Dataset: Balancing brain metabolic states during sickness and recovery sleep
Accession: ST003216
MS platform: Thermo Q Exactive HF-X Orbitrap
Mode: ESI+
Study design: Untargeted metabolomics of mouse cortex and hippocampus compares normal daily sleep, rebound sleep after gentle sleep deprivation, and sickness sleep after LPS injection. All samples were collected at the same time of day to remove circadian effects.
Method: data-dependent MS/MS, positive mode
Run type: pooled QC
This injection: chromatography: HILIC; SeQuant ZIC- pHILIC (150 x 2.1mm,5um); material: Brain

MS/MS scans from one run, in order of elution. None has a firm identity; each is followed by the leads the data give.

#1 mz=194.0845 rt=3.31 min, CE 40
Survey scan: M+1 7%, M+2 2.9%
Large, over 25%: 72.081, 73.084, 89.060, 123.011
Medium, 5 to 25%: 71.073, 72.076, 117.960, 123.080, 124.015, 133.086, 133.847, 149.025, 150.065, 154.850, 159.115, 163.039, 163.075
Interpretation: Ion formula probably C7H16NO3S+. (p = 0.73).
Assigned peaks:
m/z 72.081 C4H10N+ loss of C3H6O3S
m/z 89.060 C4H9O2+ loss of C3H7NOS
m/z 123.011 C3H7O3S+ loss of C4H9N
m/z 133.086 C6H13O3+ loss of CH3NS

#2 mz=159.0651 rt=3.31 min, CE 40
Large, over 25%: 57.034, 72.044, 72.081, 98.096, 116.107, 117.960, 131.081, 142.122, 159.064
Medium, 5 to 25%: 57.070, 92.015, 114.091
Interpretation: Ion formula probably C7H11O4+. Possibly formed in the source. Much of the strong signal is not assigned to this ion. The spectrum may be mixed.

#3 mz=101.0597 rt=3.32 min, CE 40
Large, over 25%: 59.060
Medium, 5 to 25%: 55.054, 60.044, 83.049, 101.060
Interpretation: The ion is C5H9O2+. A better scan would help confirm this. Much of the strong signal is not assigned to this ion. The spectrum may be mixed.

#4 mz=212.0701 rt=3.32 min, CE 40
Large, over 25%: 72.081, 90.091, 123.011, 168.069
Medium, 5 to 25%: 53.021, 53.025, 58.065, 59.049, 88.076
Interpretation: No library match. No confident formula. Low-mass fragments fit 90.091 C4H12NO+, 88.076 C4H10NO+, 72.081 C4H10N+, 59.049 C3H7O+, 58.065 C3H8N+. The spectrum may be mixed.

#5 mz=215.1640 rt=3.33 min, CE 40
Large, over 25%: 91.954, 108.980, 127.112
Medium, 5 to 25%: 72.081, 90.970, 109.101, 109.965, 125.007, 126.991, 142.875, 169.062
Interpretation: Ion formula probably C12H23O3+. The spectrum may be mixed.

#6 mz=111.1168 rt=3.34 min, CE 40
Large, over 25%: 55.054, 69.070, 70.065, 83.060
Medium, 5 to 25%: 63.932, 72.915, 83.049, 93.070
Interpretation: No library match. No confident formula. Neutral losses: C3H6 to 69.070, C4H8 to 55.054. Low-mass fragments fit 69.070 C5H9+, 55.054 C4H7+. The spectrum may be mixed.

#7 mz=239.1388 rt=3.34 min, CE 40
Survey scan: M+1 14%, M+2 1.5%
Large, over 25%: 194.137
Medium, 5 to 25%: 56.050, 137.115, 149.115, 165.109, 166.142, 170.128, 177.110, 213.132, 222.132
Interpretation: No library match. No confident formula. Low-mass fragments fit 170.128 C8H16N3O+, 56.050 C3H6N+.

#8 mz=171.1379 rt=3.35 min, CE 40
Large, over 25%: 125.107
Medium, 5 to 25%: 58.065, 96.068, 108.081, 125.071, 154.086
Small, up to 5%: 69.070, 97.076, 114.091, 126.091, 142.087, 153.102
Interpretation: Ion formula probably C10H19O2+. The spectrum may be mixed.

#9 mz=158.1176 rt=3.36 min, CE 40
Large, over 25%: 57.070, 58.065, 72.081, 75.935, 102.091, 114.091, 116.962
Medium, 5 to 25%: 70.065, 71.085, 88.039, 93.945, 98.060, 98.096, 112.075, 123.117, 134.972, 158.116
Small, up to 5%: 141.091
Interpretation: C8H16NO2+; most likely C8H15NO2 as [M+H]+. No structure assigned. (p = 0.70) The spectrum may be mixed.
Assigned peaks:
m/z 57.070 C4H9+ loss of C4H7NO2
m/z 58.065 C3H8N+ loss of C5H8O2
m/z 70.065 C4H8N+ loss of C4H8O2
m/z 71.085 C5H11+ loss of C3H5NO2
m/z 72.081 C4H10N+ loss of C4H6O2
m/z 88.039 C3H6NO2+ loss of C5H10
m/z 98.060 C5H8NO+ loss of C3H8O
m/z 98.096 C6H12N+ loss of C2H4O2
m/z 102.091 C5H12NO+ loss of C3H4O
m/z 112.075 C6H10NO+ loss of C2H6O
m/z 114.091 C6H12NO+ loss of C2H4O
m/z 141.091 C8H13O2+ loss of NH3
m/z 158.116 C8H16NO2+ precursor

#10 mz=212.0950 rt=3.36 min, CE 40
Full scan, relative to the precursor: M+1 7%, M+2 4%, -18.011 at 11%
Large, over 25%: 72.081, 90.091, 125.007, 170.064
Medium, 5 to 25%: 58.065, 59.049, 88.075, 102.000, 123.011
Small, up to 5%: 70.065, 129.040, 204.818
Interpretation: C7H18NO4S+; most likely C7H17NO4S as [M+H]+. No structure assigned. Class: Organic sulfonic acids and derivatives. (p = 0.74).
Assigned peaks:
m/z 58.065 C3H8N+ loss of C4H10O4S
m/z 59.049 C3H7O+ loss of C4H11NO3S
m/z 70.065 C4H8N+ loss of C3H10O4S
m/z 72.081 C4H10N+ loss of C3H8O4S
m/z 88.075 C4H10NO+ loss of C3H8O3S
m/z 90.091 C4H12NO+ loss of C3H6O3S
m/z 102.000 C3H4NOS+ loss of C4H14O3
m/z 123.011 C3H7O3S+ loss of C4H11NO
Possible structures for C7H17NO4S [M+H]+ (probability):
C[N+](C)(CCO)CCCS(=O)(=O)[O-]: 0.34
CCN(CCO)CCCS(=O)(=O)O (in silico): 0.04
other: 0.62

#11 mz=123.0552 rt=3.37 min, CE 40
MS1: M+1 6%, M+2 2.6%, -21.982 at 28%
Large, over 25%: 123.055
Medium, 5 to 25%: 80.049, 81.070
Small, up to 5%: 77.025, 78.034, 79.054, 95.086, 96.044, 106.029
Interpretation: Likely Nicotinamide, NC(=O)c1cccnc1 or a close isomer (C6H6N2O, [M+H]+). Class: Pyridines and derivatives. (p = 0.82).
Assigned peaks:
m/z 78.034 C5H4N+ loss of CH3NO
m/z 80.049 C5H6N+ loss of HNCO
m/z 96.044 C5H6NO+ loss of HCN
m/z 106.029 C6H4NO+ loss of NH3
m/z 123.055 C6H7N2O+ precursor
Possible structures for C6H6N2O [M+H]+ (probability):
Nicotinamide, NC(=O)c1cccnc1: 0.47
other: 0.53

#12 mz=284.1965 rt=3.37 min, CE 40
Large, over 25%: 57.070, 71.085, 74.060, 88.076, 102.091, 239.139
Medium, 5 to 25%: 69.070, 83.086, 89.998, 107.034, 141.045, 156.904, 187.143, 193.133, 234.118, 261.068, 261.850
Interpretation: Ion formula probably C14H26N3O3+. The call may need more than this one scan. (p = 0.80) The spectrum may be mixed.
Assigned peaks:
m/z 57.070 C4H9+
m/z 69.070 C5H9+
m/z 71.085 C5H11+
m/z 74.060 C3H8NO+
m/z 83.086 C6H11+
m/z 88.076 C4H10NO+ loss of C10H16N2O2
m/z 102.091 C5H12NO+ loss of C9H14N2O2
m/z 141.045 C9H5N2+ loss of C5H21NO3
m/z 187.143 C9H19N2O2+ loss of C5H7NO
m/z 193.133 C11H17N2O+ loss of C3H9NO2
m/z 239.139 C12H19N2O3+ loss of C2H7N

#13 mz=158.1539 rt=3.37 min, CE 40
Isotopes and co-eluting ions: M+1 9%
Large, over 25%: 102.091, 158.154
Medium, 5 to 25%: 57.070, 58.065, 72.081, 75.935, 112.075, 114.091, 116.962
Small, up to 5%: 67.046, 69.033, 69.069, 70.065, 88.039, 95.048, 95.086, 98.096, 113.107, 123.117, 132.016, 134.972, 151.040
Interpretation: C9H20NO+; most likely C9H19NO as [M+H]+. No structure assigned. (p = 0.89).
Assigned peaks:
m/z 57.070 C4H9+ loss of C5H11NO
m/z 58.065 C3H8N+ loss of C6H12O
m/z 69.033 C4H5O+ loss of C5H15N
m/z 69.069 C5H9+ loss of C4H11NO
m/z 70.065 C4H8N+ loss of C5H12O
m/z 72.081 C4H10N+ loss of C5H10O
m/z 95.086 C7H11+ loss of C2H9NO
m/z 98.096 C6H12N+ loss of C3H8O
m/z 102.091 C5H12NO+ loss of C4H8
m/z 114.091 C6H12NO+ loss of C3H8
m/z 123.117 C9H15+ loss of H2O + NH3
m/z 158.154 C9H20NO+ precursor

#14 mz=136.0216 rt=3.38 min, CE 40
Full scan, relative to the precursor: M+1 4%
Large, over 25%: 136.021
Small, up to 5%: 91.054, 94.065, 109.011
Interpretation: Ion formula probably C7H6NS+.

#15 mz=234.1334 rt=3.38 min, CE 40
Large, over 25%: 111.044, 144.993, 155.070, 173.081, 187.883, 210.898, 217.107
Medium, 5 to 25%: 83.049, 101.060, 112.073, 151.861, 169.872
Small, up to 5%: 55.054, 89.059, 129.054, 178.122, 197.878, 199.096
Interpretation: The ion is C10H20NO5+. The spectrum may be mixed.

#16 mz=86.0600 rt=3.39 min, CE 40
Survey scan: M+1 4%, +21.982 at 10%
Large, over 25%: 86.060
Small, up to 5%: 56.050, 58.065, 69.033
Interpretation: Tentatively 2-Pyrrolidinone, OC1=NCCC1 or a related isomer (C4H7NO, [M+H]+). (p = 0.64).
Assigned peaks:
m/z 56.050 C3H6N+ loss of CH2O
m/z 58.065 C3H8N+ loss of CO
m/z 69.033 C4H5O+ loss of NH3
m/z 86.060 C4H8NO+ precursor
Possible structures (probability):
2-Pyrrolidinone, OC1=NCCC1 as [M+H]+: 0.16
gamma-Aminobutyric acid, NCCCC(=O)O as [M+H-H2O]+: 0.05
other: 0.79

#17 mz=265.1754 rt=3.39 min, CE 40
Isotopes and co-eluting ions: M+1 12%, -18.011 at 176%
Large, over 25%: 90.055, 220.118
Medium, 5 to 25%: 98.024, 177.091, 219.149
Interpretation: C11H25N2O5+; most likely C11H21NO5 as [M+NH4]+. No structure assigned. Class: Carboxylic acids and derivatives. A better scan would help confirm this. (p = 0.77).
Assigned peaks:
m/z 90.055 C3H8NO2+ loss of C8H17NO3
m/z 98.024 C4H4NO2+ loss of C7H21NO3
m/z 220.118 C9H18NO5+ loss of C2H7N
Possible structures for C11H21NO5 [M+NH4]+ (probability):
CCOC(=O)CCNC(=O)C(O)C(C)(C)CO: 0.14
CCOCC(C)(C)C(O)C(=O)NCCC(=O)O: 0.03
other: 0.83

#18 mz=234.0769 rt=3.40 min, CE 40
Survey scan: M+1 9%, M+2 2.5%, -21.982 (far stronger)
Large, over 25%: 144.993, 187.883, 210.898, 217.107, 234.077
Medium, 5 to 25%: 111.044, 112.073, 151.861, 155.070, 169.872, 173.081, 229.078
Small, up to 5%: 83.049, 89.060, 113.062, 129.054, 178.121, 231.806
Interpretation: C7H17NNaO4S+; most likely C7H17NO4S as [M+Na]+. No structure assigned.

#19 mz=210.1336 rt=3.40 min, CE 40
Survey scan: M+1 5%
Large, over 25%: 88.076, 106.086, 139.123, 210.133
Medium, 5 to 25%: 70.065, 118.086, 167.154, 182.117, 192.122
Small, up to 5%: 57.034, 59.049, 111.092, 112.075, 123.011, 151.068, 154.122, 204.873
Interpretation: Likely bis-tris, OCCN(CCO)C(CO)(CO)CO or a close isomer (C8H19NO5, [M+H]+). Class: Organonitrogen compounds. (p = 0.80).
Assigned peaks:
m/z 57.034 C3H5O+ loss of C5H15NO4
m/z 59.049 C3H7O+ loss of C5H13NO4
m/z 70.065 C4H8N+ loss of C4H12O5
m/z 88.076 C4H10NO+ loss of C4H10O4
m/z 106.086 C4H12NO2+ loss of C4H8O3
m/z 118.086 C5H12NO2+ loss of C3H8O3
m/z 210.133 C8H20NO5+ precursor
Possible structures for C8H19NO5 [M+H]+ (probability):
bis-tris, OCCN(CCO)C(CO)(CO)CO: 0.43
other: 0.57

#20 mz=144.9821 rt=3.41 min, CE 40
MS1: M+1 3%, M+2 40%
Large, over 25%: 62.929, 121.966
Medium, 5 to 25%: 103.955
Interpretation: Reads as inorganic or metal-containing ion. (p = 0.80)

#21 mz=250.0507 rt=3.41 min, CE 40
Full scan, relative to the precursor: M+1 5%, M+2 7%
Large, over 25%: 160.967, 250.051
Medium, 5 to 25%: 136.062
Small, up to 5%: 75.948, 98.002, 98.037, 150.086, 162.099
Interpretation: Tentatively C[N+](C)(CCO)CCCS(=O)(=O)[O-] (C7H17NO4S, [M+K]+). Another ion of the same compound would help confirm this. (p = 0.50).
Assigned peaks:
m/z 98.037 C3H9KN+ loss of C4H8O4S
m/z 160.967 C3H6KO3S+ loss of C4H11NO
m/z 250.051 C7H17KNO4S+ precursor

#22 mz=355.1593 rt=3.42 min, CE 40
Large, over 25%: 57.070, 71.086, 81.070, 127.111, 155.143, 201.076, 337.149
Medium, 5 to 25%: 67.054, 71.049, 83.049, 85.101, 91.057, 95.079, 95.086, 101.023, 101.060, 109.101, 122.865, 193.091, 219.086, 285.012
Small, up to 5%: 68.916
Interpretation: Ion formula probably C14H27O10+. (p = 0.65) The spectrum may be mixed.
Assigned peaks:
m/z 57.070 C4H9+
m/z 67.054 C5H7+
m/z 71.049 C4H7O+
m/z 71.086 C5H11+
m/z 81.070 C6H9+
m/z 83.049 C5H7O+
m/z 85.101 C6H13+
m/z 95.086 C7H11+
m/z 101.023 C4H5O3+
m/z 101.060 C5H9O2+
m/z 109.101 C8H13+
m/z 127.111 C8H15O+
m/z 155.143 C10H19O+
m/z 219.086 C9H15O6+ loss of C5H12O4
m/z 337.149 C14H25O9+ loss of H2O
